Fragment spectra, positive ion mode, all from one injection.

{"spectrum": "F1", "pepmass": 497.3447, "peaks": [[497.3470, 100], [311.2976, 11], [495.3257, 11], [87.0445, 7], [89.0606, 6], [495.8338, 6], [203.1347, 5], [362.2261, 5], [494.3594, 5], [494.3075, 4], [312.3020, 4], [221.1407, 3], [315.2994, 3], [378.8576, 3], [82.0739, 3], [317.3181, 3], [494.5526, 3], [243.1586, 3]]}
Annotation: Best ion formula, uncertain: C28H49O7+. This scan alone may not settle the call. It comes off at 478 s.

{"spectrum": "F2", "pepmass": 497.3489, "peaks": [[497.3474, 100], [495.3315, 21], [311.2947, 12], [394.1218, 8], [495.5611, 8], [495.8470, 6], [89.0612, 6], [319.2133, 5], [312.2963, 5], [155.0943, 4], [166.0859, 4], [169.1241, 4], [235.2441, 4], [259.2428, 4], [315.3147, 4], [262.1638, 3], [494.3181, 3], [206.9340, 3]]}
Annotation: Best ion formula, uncertain: C28H49O7+. This scan alone may not settle the call. It comes off at 479 s.

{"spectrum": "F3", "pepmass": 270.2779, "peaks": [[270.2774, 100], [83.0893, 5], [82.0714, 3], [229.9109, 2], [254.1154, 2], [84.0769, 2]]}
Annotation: Composition C17H36NO+; not identified further. This scan alone may not settle the call. It comes off at 491 s.

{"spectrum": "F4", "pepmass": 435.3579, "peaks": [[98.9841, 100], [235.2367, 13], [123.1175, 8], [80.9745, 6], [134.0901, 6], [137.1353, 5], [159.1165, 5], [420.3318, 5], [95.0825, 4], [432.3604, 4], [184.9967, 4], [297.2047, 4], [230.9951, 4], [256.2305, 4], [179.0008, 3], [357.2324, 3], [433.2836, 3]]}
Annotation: Best ion formula, uncertain: C24H52O4P+. Class: Organic phosphoric acids and derivatives. (p = 0.63). It comes off at 471 s.
Annotated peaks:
- 159.1165: C12H15+
- 123.1175: C9H15+
- 98.9841: H4O4P+
Ranked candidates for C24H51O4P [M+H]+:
- Tris(2-ethylhexyl)phosphate, CCCCC(CC)COP(=O)(OCC(CC)CCCC)OCC(CC)CCCC, p=30%
- not listed, p=70%

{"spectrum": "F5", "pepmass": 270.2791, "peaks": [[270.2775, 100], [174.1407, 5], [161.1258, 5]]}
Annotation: Best ion formula, uncertain: C17H36NO+. This scan alone may not settle the call. It comes off at 459 s.

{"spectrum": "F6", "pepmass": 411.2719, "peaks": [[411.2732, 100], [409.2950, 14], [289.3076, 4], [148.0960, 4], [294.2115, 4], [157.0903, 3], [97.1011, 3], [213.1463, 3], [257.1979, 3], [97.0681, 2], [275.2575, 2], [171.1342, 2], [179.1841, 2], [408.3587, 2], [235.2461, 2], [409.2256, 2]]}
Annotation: Small ions: 148.0960 C6H14NO3+, 97.1011 C7H13+. It comes off at 455 s.

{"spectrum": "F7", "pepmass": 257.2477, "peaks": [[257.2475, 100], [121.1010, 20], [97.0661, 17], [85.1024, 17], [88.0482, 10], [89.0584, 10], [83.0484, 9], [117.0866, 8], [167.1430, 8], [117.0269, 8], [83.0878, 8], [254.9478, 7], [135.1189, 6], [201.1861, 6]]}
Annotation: C16H33O2+; most likely C16H32O2 as [M+H]+. No structure assigned. It comes off at 460 s.

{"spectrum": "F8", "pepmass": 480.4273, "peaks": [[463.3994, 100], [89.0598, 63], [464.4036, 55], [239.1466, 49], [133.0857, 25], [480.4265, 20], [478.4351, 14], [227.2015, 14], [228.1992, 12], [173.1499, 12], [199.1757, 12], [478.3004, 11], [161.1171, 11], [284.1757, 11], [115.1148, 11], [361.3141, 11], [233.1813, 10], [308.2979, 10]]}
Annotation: Best ion formula, uncertain: C26H58NO6+. (p = 0.58). It comes off at 478 s.
Annotated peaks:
- 480.4265: C26H58NO6+ precursor
- 463.3994: C26H55O6+
- 227.2015: C14H27O2+
- 161.1171: C8H17O3+
Ranked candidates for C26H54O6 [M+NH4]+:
- 2-[2-[2-[2-(2-hexadecoxyethoxy)ethoxy]ethoxy]ethoxy]ethanol, CCCCCCCCCCCCCCCCOCCOCCOCCOCCOCCO, p=20%
- not listed, p=80%

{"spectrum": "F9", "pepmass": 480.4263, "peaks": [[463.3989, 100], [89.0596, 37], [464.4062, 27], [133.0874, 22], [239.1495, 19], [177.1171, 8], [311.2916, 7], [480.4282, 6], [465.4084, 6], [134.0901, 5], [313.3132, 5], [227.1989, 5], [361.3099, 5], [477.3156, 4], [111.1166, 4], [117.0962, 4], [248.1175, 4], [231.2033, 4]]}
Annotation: Best ion formula, uncertain: C26H58NO6+. This scan alone may not settle the call. (p = 0.74). It comes off at 480 s.
Annotated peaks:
- 480.4282: C26H58NO6+ precursor
- 463.3989: C26H55O6+
- 239.1495: C10H23O6+
- 227.1989: C14H27O2+

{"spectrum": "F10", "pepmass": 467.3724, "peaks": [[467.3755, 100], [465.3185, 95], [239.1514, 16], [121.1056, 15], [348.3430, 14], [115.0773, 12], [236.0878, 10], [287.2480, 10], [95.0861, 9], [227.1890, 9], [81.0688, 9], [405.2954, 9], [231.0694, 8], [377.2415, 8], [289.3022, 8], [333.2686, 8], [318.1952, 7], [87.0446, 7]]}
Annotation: Small ions: 95.0861 C7H11+, 87.0446 C4H7O2+. It comes off at 488 s.

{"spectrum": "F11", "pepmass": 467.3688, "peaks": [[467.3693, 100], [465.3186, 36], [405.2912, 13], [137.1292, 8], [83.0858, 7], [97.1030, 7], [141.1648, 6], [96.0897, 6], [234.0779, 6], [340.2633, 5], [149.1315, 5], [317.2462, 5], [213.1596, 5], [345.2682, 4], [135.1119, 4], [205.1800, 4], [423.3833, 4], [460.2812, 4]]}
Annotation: Small ions: 149.1315 C11H17+, 135.1119 C5H15N2O2+, 83.0858 C6H11+. It comes off at 486 s.

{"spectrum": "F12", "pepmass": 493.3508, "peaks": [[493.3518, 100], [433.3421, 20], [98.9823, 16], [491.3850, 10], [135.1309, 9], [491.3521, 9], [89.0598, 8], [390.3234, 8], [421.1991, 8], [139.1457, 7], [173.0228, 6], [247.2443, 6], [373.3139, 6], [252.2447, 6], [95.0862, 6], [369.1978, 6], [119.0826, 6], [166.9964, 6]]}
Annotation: Best ion formula, uncertain: C29H49O6+. This scan alone may not settle the call. It comes off at 491 s.

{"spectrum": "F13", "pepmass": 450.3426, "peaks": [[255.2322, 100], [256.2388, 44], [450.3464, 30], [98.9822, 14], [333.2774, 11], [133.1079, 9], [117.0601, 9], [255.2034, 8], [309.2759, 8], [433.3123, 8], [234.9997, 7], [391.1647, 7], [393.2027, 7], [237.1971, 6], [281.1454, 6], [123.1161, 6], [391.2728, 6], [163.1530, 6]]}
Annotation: Small ions: 123.1161 C9H15+. It comes off at 452 s.

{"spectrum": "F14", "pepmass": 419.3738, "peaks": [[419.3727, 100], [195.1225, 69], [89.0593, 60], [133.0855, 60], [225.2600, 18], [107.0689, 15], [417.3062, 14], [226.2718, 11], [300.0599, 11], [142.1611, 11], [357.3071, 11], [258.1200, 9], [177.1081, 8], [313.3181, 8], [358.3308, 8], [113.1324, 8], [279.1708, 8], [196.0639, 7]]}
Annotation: C24H51O5+; most likely C24H50O5 as [M+H]+. No structure assigned. (p = 0.79). It comes off at 481 s.
Annotated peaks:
- 419.3727: C24H51O5+ precursor
- 195.1225: C8H19O5+
- 113.1324: C8H17+
Ranked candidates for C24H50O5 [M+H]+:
- 2-[2-[2-(2-hexadecoxyethoxy)ethoxy]ethoxy]ethanol, CCCCCCCCCCCCCCCCOCCOCCOCCOCCO, p=46%
- not listed, p=54%

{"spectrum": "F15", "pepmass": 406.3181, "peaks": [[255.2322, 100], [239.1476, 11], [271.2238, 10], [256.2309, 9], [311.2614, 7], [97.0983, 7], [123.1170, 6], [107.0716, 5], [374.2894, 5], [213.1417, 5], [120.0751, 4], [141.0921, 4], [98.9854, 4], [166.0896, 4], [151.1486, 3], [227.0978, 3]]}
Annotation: Small ions: 123.1170 C9H15+. Formula candidates: C21H44NO6+ (score 0.14, explains 43%). It comes off at 456 s.

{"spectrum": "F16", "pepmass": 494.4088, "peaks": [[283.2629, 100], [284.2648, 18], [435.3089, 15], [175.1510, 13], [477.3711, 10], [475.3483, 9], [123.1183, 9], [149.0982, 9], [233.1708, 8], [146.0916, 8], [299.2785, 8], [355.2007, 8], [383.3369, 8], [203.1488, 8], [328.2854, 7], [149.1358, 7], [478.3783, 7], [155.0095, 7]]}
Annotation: Small ions: 146.0916 C5H12N3O2+. It comes off at 459 s.

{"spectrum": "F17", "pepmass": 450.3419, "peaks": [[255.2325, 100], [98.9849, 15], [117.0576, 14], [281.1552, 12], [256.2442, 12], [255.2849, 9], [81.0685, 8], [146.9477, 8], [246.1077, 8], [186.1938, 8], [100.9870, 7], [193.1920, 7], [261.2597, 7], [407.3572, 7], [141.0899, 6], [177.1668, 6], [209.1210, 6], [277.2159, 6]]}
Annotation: Formula candidates: C23H48NO7+ (score 0.17, explains 33%). It comes off at 453 s.

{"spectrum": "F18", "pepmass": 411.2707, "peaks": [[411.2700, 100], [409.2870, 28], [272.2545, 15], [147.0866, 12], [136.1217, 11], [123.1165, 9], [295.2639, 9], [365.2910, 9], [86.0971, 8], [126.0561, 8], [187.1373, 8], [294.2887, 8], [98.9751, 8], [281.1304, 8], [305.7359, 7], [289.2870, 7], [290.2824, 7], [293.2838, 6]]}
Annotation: Small ions: 123.1165 C9H15+, 86.0971 C5H12N+. It comes off at 454 s.

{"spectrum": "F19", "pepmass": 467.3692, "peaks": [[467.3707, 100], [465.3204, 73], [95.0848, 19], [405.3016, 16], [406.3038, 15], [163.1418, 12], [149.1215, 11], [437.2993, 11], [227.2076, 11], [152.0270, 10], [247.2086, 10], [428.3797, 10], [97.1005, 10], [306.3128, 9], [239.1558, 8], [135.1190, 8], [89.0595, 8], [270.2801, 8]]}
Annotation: Small ions: 97.1005 C7H13+, 95.0848 C7H11+, 89.0595 C4H9O2+. It comes off at 485 s.

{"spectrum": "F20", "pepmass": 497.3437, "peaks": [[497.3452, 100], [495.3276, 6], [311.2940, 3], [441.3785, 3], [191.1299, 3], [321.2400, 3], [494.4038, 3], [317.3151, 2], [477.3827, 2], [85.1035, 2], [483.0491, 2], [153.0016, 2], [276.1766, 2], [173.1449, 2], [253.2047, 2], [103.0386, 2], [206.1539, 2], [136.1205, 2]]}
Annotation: Best ion formula, uncertain: C28H49O7+. This scan alone may not settle the call. It comes off at 476 s.

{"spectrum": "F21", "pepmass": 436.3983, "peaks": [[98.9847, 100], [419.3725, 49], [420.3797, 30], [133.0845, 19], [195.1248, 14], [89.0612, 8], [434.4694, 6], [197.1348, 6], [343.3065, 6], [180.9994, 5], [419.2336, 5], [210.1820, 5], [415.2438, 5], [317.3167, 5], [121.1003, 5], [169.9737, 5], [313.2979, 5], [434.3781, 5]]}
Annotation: Best ion formula, uncertain: C24H54NO5+. This scan alone may not settle the call. It comes off at 483 s.

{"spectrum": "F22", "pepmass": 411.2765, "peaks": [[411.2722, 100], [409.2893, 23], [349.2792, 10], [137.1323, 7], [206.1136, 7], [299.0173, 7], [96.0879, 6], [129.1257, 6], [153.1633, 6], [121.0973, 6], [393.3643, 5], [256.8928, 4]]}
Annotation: Small ions: 153.1633 C11H21+, 137.1323 C10H17+. It comes off at 458 s.

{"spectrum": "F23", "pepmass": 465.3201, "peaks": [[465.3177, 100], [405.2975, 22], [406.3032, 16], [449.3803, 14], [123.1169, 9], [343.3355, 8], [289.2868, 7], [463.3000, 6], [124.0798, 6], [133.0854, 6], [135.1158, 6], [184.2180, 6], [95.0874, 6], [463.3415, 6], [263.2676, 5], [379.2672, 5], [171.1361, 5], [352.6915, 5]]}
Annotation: Best ion formula, uncertain: C27H45O6+. This scan alone may not settle the call. It comes off at 462 s.

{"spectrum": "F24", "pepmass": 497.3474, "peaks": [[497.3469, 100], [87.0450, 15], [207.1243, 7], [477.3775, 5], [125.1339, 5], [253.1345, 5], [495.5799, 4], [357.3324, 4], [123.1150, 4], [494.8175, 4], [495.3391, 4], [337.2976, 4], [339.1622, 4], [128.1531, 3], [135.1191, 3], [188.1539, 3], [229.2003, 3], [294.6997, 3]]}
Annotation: Best ion formula, uncertain: C28H49O7+. This scan alone may not settle the call. It comes off at 475 s.

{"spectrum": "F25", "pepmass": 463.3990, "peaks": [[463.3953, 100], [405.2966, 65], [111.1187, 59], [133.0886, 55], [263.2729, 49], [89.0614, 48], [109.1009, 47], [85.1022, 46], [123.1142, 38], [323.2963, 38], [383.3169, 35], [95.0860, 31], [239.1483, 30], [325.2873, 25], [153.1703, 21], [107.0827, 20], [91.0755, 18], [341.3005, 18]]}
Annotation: Best ion formula, uncertain: C26H55O6+. This scan alone may not settle the call. Some main peaks are unassigned, so the spectrum may be mixed. It comes off at 479 s.

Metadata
Organism: Homo sapiens
Mass spectrometer: maXis impact HD
Study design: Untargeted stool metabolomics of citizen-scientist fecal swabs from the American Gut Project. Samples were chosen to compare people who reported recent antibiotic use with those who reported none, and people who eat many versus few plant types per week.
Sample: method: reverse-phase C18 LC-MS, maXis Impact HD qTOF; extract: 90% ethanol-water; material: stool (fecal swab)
Project: American Gut Phase 1 - Metabolomics
Keywords: human, stool, fecal, metabolome
